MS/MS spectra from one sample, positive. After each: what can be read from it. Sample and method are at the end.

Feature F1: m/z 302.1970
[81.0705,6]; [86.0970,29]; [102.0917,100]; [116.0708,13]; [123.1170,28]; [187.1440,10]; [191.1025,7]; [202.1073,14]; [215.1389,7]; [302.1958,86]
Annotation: Ion formula probably C15H28NO5+. Elutes at 0.7 min.
Peak formulas, by exact mass: 81.0705 C6H9+; 86.0970 C5H12N+; 102.0917 C5H12NO+; 116.0708 C5H10NO2+; 123.1170 C9H15+; 202.1073 C9H16NO4+; 302.1958 C15H28NO5+ precursor
Structure candidates for C15H27NO5 [M+H]+, most likely first: CC1(C)CC(O)CC(C)(C)N1CCOC(=O)CCC(=O)O (41%); CC1(C)CC(OC(=O)CCC(=O)O)CC(C)(C)N1CCO (8%); not listed (51%)

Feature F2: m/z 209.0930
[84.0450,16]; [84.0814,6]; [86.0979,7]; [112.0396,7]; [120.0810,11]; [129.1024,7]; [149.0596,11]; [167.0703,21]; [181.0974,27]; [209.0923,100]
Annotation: Ion formula probably C10H13N2O3+. Elutes at 0.7 min.
Peak formulas, by exact mass: 84.0450 C4H6NO+; 84.0814 C5H10N+; 112.0396 C5H6NO2+ (C5H7NO lost); 120.0810 C8H10N+ (C2H3NO3 lost); 149.0596 C9H9O2+ (CH4N2O lost); 167.0703 C9H11O3+ (CH2N2 lost); 181.0974 C9H13N2O2+ (CO lost); 209.0923 C10H13N2O3+ precursor
Structure candidates for C10H12N2O3 [M+H]+, most likely first: Allobarbital, C=CCC1(CC=C)C(=O)NC(=O)NC1=O (20%); not listed (80%)

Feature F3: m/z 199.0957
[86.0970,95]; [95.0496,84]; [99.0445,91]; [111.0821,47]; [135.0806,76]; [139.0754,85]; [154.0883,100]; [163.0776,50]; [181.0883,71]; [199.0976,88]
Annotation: Mass differences fit C2H4O2 to 139.0754. Fragments with one fitting formula: 99.0445 C5H7O2+, 95.0496 C6H7O+. Elutes at 0.7 min.

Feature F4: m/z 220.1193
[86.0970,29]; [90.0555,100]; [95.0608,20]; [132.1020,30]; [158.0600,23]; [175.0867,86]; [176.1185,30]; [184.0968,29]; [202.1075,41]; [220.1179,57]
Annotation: [M+H]+ of C9H17NO5, probably pantothenic acid, CC(C)(CO)C(O)C(=O)NCCC(=O)O. Elutes at 0.7 min.
Peak formulas, by exact mass: 86.0970 C5H12N+; 90.0555 C3H8NO2+; 132.1020 C6H14NO2+ (C3H4O3 lost); 184.0968 C9H14NO3+ (2 H2O lost); 202.1075 C9H16NO4+ (H2O lost); 220.1179 C9H18NO5+ precursor
Structure candidates for C9H17NO5 [M+H]+, most likely first: pantothenic acid, CC(C)(CO)C(O)C(=O)NCCC(=O)O (88%); not listed (12%)

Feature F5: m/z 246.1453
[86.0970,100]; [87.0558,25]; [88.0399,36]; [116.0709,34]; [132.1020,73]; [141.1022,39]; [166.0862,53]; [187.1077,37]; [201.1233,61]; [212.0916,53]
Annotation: C10H20N3O4+; most likely C10H19N3O4 as [M+H]+. No structure assigned. Likely class: Carboxylic acids and derivatives. Elutes at 0.7 min.
Peak formulas, by exact mass: 86.0970 C5H12N+; 87.0558 C3H7N2O+; 88.0399 C3H6NO2+; 116.0709 C5H10NO2+; 132.1020 C6H14NO2+; 141.1022 C7H13N2O+; 166.0862 C9H12NO2+ (CH8N2O2 lost); 187.1077 C8H15N2O3+ (C2H5NO lost); 201.1233 C9H17N2O3+ (CH3NO lost)
Structure candidates for C10H19N3O4 [M+H]+, most likely first: Asn-Leu, CC(C)CC(NC(=O)C(N)CC(N)=O)C(=O)O (12%); Asparaginyl-Isoleucine, CCC(C)C(NC(=O)C(N)CC(N)=O)C(=O)O (4%); not listed (84%)

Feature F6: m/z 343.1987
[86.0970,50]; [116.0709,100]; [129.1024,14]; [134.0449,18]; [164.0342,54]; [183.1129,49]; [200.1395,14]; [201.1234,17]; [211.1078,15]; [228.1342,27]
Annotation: Ion formula probably C15H27N4O5+. Another ion of the same compound would help confirm this. Elutes at 0.7 min.
Peak formulas, by exact mass: 86.0970 C5H12N+; 116.0709 C5H10NO2+; 129.1024 C6H13N2O+; 134.0449 C4H8NO4+; 164.0342 C8H6NO3+; 183.1129 C9H15N2O2+; 200.1395 C9H18N3O2+; 201.1234 C9H17N2O3+; 211.1078 C10H15N2O3+; 228.1342 C10H18N3O3+

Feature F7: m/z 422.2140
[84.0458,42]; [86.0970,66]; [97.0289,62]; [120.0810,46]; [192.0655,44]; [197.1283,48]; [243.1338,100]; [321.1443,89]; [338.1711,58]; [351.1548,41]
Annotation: Fragments with one fitting formula: 120.0810 C8H10N+, 97.0289 C5H5O2+, 86.0970 C5H12N+. Elutes at 0.7 min.

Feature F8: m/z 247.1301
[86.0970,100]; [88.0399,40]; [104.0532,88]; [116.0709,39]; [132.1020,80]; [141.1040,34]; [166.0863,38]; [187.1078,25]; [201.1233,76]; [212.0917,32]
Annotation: [M+H]+ of C10H18N2O5; a weak lead is Asp-Ile, CCC(C)C(NC(=O)C(N)CC(=O)O)C(=O)O or something close to it. Likely class: Carboxylic acids and derivatives. Elutes at 0.7 min.
Peak formulas, by exact mass: 86.0970 C5H12N+; 88.0399 C3H6NO2+; 116.0709 C5H10NO2+; 132.1020 C6H14NO2+; 166.0863 C9H12NO2+ (CH7NO3 lost); 187.1078 C8H15N2O3+ (C2H4O2 lost); 201.1233 C9H17N2O3+ (CH2O2 lost); 212.0917 C10H14NO4+ (H2O + NH3 lost)
Structure candidates for C10H18N2O5 [M+H]+, most likely first: Asp-Ile, CCC(C)C(NC(=O)C(N)CC(=O)O)C(=O)O (61%); aspartylleucine, CC(C)CC(NC(=O)C(N)CC(=O)O)C(=O)O (11%); not listed (28%)

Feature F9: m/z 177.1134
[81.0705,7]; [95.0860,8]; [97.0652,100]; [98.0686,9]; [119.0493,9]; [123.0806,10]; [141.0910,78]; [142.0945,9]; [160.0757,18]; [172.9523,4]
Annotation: Not annotated. Elutes at 0.7 min.

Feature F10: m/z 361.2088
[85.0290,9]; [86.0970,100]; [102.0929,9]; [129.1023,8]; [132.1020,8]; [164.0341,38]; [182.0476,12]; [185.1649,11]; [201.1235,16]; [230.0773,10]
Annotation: C15H29N4O6+; most likely C15H28N4O6 as [M+H]+. No structure assigned. This scan alone may not settle the call. Elutes at 0.7 min.
Peak formulas, by exact mass: 85.0290 C4H5O2+; 86.0970 C5H12N+; 129.1023 C6H13N2O+; 132.1020 C6H14NO2+; 164.0341 C8H6NO3+; 182.0476 C11H6N2O+•; 185.1649 C10H21N2O+; 201.1235 C9H17N2O3+; 230.0773 C8H12N3O5+

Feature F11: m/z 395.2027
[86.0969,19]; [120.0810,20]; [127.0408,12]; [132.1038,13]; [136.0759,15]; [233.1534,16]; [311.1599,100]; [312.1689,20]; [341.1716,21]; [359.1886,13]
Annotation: C16H31N2O9+; most likely C16H30N2O9 as [M+H]+. No structure assigned. Likely class: Carboxylic acids and derivatives. Elutes at 0.7 min.
Peak formulas, by exact mass: 86.0969 C5H12N+; 120.0810 C8H10N+; 127.0408 C9H5N+•; 136.0759 C8H10NO+; 233.1534 C15H21O2+; 311.1599 C15H23N2O5+ (CH8O4 lost); 312.1689 C15H24N2O5+•; 341.1716 C16H25N2O6+ (3 H2O lost)

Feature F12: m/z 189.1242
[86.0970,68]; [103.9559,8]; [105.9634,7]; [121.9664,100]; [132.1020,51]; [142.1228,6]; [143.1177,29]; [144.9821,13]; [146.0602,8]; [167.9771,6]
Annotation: C8H17N2O3+; most likely C8H16N2O3 as [M+H]+. No structure assigned. Likely class: Carboxylic acids and derivatives. Elutes at 0.7 min.
Peak formulas, by exact mass: 86.0970 C5H12N+; 132.1020 C6H14NO2+ (C2H3NO lost); 143.1177 C7H15N2O+ (CH2O2 lost)
Structure candidates for C8H16N2O3 [M+H]+, most likely first: Gly-Leu, CC(C)CC(NC(=O)CN)C(=O)O (21%); Gly-Ile, CCC(C)C(NC(=O)CN)C(=O)O (16%); not listed (63%)

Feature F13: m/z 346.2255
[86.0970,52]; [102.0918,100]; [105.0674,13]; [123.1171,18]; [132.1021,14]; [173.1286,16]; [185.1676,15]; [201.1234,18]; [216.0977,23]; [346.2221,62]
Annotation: Fragments with one fitting formula: 173.1286 C8H17N2O2+, 132.1021 C6H14NO2+, 123.1171 C9H15+, 102.0918 C5H12NO+, 86.0970 C5H12N+. Elutes at 0.7 min.

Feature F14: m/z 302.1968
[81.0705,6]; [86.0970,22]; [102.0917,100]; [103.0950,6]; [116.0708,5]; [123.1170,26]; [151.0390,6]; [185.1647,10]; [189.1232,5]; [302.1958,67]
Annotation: Ion formula probably C15H28NO5+. Elutes at 0.7 min.
Peak formulas, by exact mass: 81.0705 C6H9+; 86.0970 C5H12N+; 102.0917 C5H12NO+; 116.0708 C5H10NO2+; 123.1170 C9H15+; 151.0390 C8H7O3+; 302.1958 C15H28NO5+ precursor
Structure candidates for C15H27NO5 [M+H]+, most likely first: CC1(C)CC(OC(=O)CCC(=O)O)CC(C)(C)N1CCO (18%); CCON1C(C)(C)CC(OC(=O)CCC(=O)O)CC1(C)C (5%); not listed (77%)

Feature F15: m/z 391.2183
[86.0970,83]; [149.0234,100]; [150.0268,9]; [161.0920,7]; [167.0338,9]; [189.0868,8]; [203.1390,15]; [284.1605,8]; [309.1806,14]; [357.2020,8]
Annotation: Fragments with one fitting formula: 161.0920 C6H13N2O3+, 86.0970 C5H12N+. Elutes at 0.8 min.

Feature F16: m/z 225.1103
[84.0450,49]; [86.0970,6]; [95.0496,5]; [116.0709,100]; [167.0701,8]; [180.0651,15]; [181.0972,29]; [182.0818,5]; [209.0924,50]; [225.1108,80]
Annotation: Ion formula probably C10H18NaO4+. This scan alone may not settle the call. Some main peaks are unassigned, so the spectrum may be mixed. Elutes at 0.8 min.

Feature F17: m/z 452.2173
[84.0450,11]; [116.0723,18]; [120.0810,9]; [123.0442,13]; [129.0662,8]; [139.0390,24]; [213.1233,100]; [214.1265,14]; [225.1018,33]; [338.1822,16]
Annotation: Fragments with one fitting formula: 139.0390 C7H7O3+, 129.0662 C5H9N2O2+, 123.0442 C7H7O2+, 120.0810 C8H10N+, 84.0450 C4H6NO+. Elutes at 0.8 min.

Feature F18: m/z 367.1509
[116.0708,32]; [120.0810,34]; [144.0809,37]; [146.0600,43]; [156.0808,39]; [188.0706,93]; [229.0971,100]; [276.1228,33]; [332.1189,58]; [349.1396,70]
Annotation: Likely 1-beta-D-Glucopyranosyl-L-tryptophan, NC(Cc1cn(C2OC(CO)C(O)C(O)C2O)c2ccccc12)C(=O)O or a close isomer (C17H22N2O7, [M+H]+). Elutes at 0.8 min.
Peak formulas, by exact mass: 116.0708 C5H10NO2+; 120.0810 C8H10N+; 144.0809 C10H10N+; 146.0600 C9H8NO+; 156.0808 C11H10N+; 188.0706 C11H10NO2+; 229.0971 C13H13N2O2+; 276.1228 C15H18NO4+ (C2H5NO3 lost); 349.1396 C17H21N2O6+ (H2O lost)
Structure candidates for C17H22N2O7 [M+H]+, most likely first: Tryptophan 2-C-mannoside, NC(Cc1c(C2OC(CO)C(O)C(O)C2O)[nH]c2ccccc12)C(=O)O (30%); 1-beta-D-Glucopyranosyl-L-tryptophan, NC(Cc1cn(C2OC(CO)C(O)C(O)C2O)c2ccccc12)C(=O)O (22%); O=C(O)C1Cc2c([nH]c3ccccc23)C(C(O)C(O)C(O)C(O)CO)N1 (3%); not listed (45%)

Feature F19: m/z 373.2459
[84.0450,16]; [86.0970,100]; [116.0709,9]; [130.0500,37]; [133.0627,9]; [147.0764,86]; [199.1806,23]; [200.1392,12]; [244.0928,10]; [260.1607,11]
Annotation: [M+H]+ of C17H32N4O5; a weak lead is Ile-Ile-Gln, CCC(C)C(N)C(=O)NC(C(=O)NC(CCC(N)=O)C(=O)O)C(C)CC or something close to it. Likely class: Polypeptides. Elutes at 0.8 min.
Peak formulas, by exact mass: 84.0450 C4H6NO+; 86.0970 C5H12N+; 116.0709 C5H10NO2+; 130.0500 C5H8NO3+; 147.0764 C5H11N2O3+; 199.1806 C11H23N2O+; 200.1392 C9H18N3O2+; 244.0928 C9H14N3O5+; 260.1607 C11H22N3O4+
Structure candidates for C17H32N4O5 [M+H]+, most likely first: Leu-Leu-Gln, CC(C)CC(N)C(=O)NC(CC(C)C)C(=O)NC(CCC(N)=O)C(=O)O (12%); Ile-Ile-Gln, CCC(C)C(N)C(=O)NC(C(=O)NC(CCC(N)=O)C(=O)O)C(C)CC (9%); Leu-Ile-Gln, CCC(C)C(NC(=O)C(N)CC(C)C)C(=O)NC(CCC(N)=O)C(=O)O (8%); Ile-Leu-Gln, CCC(C)C(N)C(=O)NC(CC(C)C)C(=O)NC(CCC(N)=O)C(=O)O (7%); not listed (64%)

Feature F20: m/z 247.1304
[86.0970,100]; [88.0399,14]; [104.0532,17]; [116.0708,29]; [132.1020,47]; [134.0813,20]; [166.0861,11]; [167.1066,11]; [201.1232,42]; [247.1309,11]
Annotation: Fragments with one fitting formula: 134.0813 C5H12NO3+, 132.1020 C6H14NO2+, 116.0708 C5H10NO2+, 88.0399 C3H6NO2+, 86.0970 C5H12N+. Elutes at 0.8 min.

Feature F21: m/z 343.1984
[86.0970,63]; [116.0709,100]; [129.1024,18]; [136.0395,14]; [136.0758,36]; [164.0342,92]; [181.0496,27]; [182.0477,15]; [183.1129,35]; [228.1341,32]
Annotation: Ion formula probably C15H27N4O5+. Another ion of the same compound would help confirm this. Elutes at 0.8 min.
Peak formulas, by exact mass: 86.0970 C5H12N+; 116.0709 C5H10NO2+; 129.1024 C6H13N2O+; 136.0395 C7H6NO2+; 136.0758 C8H10NO+; 164.0342 C8H6NO3+; 181.0496 C9H9O4+; 182.0477 C11H6N2O+•; 183.1129 C9H15N2O2+; 228.1341 C10H18N3O3+

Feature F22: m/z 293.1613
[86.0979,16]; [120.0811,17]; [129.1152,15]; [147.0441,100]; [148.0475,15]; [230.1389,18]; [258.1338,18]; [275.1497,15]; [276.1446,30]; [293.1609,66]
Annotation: C14H21N4O3+; most likely C14H20N4O3 as [M+H]+. No structure assigned. This scan alone may not settle the call. Elutes at 0.8 min.
Peak formulas, by exact mass: 120.0811 C8H10N+; 147.0441 C9H7O2+; 275.1497 C14H19N4O2+ (H2O lost); 293.1609 C14H21N4O3+ precursor
Structure candidates for C14H20N4O3 [M+H]+, most likely first: N=C(N)NCC(O)CCNC(=O)C=Cc1ccc(O)cc1 (39%); NC(N)=NCCC(O)CNC(=O)C=Cc1ccc(O)cc1 (3%); not listed (58%)

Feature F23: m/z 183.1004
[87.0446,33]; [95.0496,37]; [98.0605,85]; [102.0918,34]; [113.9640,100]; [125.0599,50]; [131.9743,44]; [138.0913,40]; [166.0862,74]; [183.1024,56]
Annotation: Fragments with one fitting formula: 138.0913 C8H12NO+, 125.0599 C7H9O2+, 102.0918 C5H12NO+, 95.0496 C6H7O+, 87.0446 C4H7O2+. Elutes at 0.8 min.

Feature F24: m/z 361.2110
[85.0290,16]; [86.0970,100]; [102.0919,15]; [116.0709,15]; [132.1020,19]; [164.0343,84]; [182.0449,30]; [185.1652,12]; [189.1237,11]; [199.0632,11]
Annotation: Tentative formulas, best first: C20H29N2O4+ (89% of fragment height). The first would be C20H28N2O4 as [M+H]+. If C20H29N2O4+: assigned ions: 189.1237 C8H17N2O3+, 185.1652 C10H21N2O+, 182.0449 C8H8NO4+, 164.0343 C8H6NO3+, 132.1020 C6H14NO2+, 116.0709 C5H10NO2+, 102.0919 C5H12NO+, 86.0970 C5H12N+, 85.0290 C4H5O2+. Elutes at 0.8 min.

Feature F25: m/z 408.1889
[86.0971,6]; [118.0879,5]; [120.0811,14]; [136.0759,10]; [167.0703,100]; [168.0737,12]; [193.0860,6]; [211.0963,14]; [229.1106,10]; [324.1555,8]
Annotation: C17H30NO10+; most likely C17H26O10 as [M+NH4]+. No structure assigned. Elutes at 0.8 min.
Peak formulas, by exact mass: 167.0703 C9H11O3+; 193.0860 C11H13O3+; 211.0963 C11H15O4+
Structure candidates for C17H26O10 [M+NH4]+, most likely first: COc1cc(CC(O)CO)cc(OC)c1OC1OC(CO)C(O)C(O)C1O (18%); Todatriol glucoside, COc1cc(CC(O)COC2OC(CO)C(O)C(O)C2O)cc(O)c1OC (7%); COc1cc(CC(O)COC2OC(CO)C(O)C(O)C2O)cc(OC)c1O (4%); COc1cc(CC(CO)OC2OC(CO)C(O)C(O)C2O)cc(OC)c1O (in silico) (3%); not listed (68%)

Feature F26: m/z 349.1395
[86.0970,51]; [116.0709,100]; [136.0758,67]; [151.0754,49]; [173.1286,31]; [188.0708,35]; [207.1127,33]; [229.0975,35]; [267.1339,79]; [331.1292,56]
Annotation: C17H21N2O6+; most likely C17H20N2O6 as [M+H]+. No structure assigned. Elutes at 0.8 min.
Peak formulas, by exact mass: 86.0970 C5H12N+; 116.0709 C5H10NO2+; 136.0758 C8H10NO+; 151.0754 C9H11O2+; 188.0708 C11H10NO2+; 207.1127 C11H15N2O2+; 229.0975 C13H13N2O2+; 267.1339 C13H19N2O4+ (C4H2O2 lost); 331.1292 C17H19N2O5+ (H2O lost)

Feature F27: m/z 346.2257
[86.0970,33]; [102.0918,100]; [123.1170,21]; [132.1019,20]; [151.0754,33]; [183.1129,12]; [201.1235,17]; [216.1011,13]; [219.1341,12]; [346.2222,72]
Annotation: Fragments with one fitting formula: 132.1019 C6H14NO2+, 123.1170 C9H15+, 102.0918 C5H12NO+, 86.0970 C5H12N+. Elutes at 0.8 min.

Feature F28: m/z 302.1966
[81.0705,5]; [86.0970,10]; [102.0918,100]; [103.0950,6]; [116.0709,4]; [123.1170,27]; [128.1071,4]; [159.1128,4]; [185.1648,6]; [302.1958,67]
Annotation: [M+H]+ of C15H27NO5; best candidate, uncertain: CC1(C)CC(OC(=O)CCC(=O)O)CC(C)(C)N1CCO. Elutes at 0.8 min.
Peak formulas, by exact mass: 81.0705 C6H9+; 86.0970 C5H12N+; 102.0918 C5H12NO+; 123.1170 C9H15+; 302.1958 C15H28NO5+ precursor
Structure candidates for C15H27NO5 [M+H]+, most likely first: CC1(C)CC(OC(=O)CCC(=O)O)CC(C)(C)N1CCO (53%); CC1(C)CC(O)CC(C)(C)N1CCOC(=O)CCC(=O)O (7%); CCON1C(C)(C)CC(OC(=O)CCC(=O)O)CC1(C)C (3%); not listed (37%)

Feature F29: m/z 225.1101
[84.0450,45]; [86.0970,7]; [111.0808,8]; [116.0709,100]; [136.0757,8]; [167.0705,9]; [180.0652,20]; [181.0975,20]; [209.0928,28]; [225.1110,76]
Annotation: Ion formula probably C10H18NaO4+. This scan alone may not settle the call. Some main peaks are unassigned, so the spectrum may be mixed. Elutes at 0.9 min.

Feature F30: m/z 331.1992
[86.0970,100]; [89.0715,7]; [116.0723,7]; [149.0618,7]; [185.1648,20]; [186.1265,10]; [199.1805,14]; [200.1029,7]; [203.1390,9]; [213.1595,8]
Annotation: C14H27N4O5+; most likely C14H26N4O5 as [M+H]+. No structure assigned. Elutes at 0.9 min.
Peak formulas, by exact mass: 86.0970 C5H12N+; 89.0715 C3H9N2O+; 185.1648 C10H21N2O+; 199.1805 C11H23N2O+; 200.1029 C8H14N3O3+; 203.1390 C9H19N2O3+; 213.1595 C11H21N2O2+
Structure candidates for C14H26N4O5 [M+H]+, most likely first: Gln-Ala-Ile, CCC(C)C(NC(=O)C(C)NC(=O)C(N)CCC(N)=O)C(=O)O (6%); Gln-Ala-Leu, CC(C)CC(NC(=O)C(C)NC(=O)C(N)CCC(N)=O)C(=O)O (5%); not listed (89%)

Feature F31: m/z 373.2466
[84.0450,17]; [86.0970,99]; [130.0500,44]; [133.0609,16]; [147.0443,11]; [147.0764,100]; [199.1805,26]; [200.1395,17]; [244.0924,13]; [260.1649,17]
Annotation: [M+H]+ of C17H32N4O5; a weak lead is Ile-Ile-Gln, CCC(C)C(N)C(=O)NC(C(=O)NC(CCC(N)=O)C(=O)O)C(C)CC or something close to it. Likely class: Polypeptides. Elutes at 0.9 min.
Peak formulas, by exact mass: 84.0450 C4H6NO+; 86.0970 C5H12N+; 130.0500 C5H8NO3+; 133.0609 C4H9N2O3+; 147.0443 C9H7O2+; 147.0764 C5H11N2O3+; 199.1805 C11H23N2O+; 200.1395 C9H18N3O2+; 244.0924 C9H14N3O5+; 260.1649 C16H22NO2+
Structure candidates for C17H32N4O5 [M+H]+, most likely first: Leu-Leu-Gln, CC(C)CC(N)C(=O)NC(CC(C)C)C(=O)NC(CCC(N)=O)C(=O)O (12%); Ile-Ile-Gln, CCC(C)C(N)C(=O)NC(C(=O)NC(CCC(N)=O)C(=O)O)C(C)CC (9%); Leu-Ile-Gln, CCC(C)C(NC(=O)C(N)CC(C)C)C(=O)NC(CCC(N)=O)C(=O)O (8%); Ile-Leu-Gln, CCC(C)C(N)C(=O)NC(CC(C)C)C(=O)NC(CCC(N)=O)C(=O)O (7%); not listed (64%)

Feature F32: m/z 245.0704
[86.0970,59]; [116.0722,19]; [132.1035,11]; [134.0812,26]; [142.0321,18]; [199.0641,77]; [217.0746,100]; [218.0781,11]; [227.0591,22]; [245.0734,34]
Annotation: Likely metal adduct ion. This scan alone may not settle the call. Elutes at 0.9 min.

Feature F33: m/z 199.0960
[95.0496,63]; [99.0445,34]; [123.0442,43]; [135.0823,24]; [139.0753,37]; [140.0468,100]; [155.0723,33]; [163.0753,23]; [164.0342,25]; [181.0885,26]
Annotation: C10H15O4+; most likely C10H14O4 as [M+H]+. No structure assigned. This scan alone may not settle the call. Elutes at 0.9 min.
Peak formulas, by exact mass: 95.0496 C6H7O+; 99.0445 C5H7O2+; 123.0442 C7H7O2+ (C3H8O2 lost); 139.0753 C8H11O2+ (C2H4O2 lost); 140.0468 C7H8O3+•; 163.0753 C10H11O2+ (2 H2O lost)

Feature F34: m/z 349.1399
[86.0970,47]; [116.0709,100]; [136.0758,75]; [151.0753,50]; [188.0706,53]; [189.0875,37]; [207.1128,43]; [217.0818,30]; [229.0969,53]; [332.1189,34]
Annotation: Ion formula probably C17H21N2O6+. Elutes at 0.9 min.
Peak formulas, by exact mass: 86.0970 C5H12N+; 116.0709 C5H10NO2+; 136.0758 C8H10NO+; 151.0753 C9H11O2+; 188.0706 C11H10NO2+; 189.0875 C7H13N2O4+; 207.1128 C11H15N2O2+; 217.0818 C8H13N2O5+; 229.0969 C13H13N2O2+

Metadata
Listed for the study as a whole: Homo sapiens, environmental samples
Acquired on: Orbitrap (Q-Exactive)
Preparation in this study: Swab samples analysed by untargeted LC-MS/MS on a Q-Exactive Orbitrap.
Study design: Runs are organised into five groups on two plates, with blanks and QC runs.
Sample metadata: material: swab
